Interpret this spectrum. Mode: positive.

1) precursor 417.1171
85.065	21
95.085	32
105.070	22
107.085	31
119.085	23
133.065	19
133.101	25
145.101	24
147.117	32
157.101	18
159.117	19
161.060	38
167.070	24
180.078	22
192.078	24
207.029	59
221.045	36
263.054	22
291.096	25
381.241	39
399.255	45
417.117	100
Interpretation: Ion formula probably C21H21O9+. RT 3.8 min.
Peaks: 417.117 precursor; 263.054 C13H11O6+; 221.045 C11H9O5+; 207.029 C10H7O5+; 192.078 C11H12O3+•; 180.078 C10H12O3+•; 167.070 C9H11O3+; 161.060 C10H9O2+; 159.117 C12H15+; 157.101 C12H13+; 147.117 C11H15+; 145.101 C11H13+; 133.101 C10H13+; 133.065 C9H9O+; 119.085 C9H11+; 107.085 C8H11+; 105.070 C8H9+; 95.085 C7H11+; 85.065 C5H9O+

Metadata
Sample origin: Rattus norvegicus
Mass spectrometer: maXis
Run details: material: feces; method: C18 reverse-phase LC-MS/MS, positive polarity
Data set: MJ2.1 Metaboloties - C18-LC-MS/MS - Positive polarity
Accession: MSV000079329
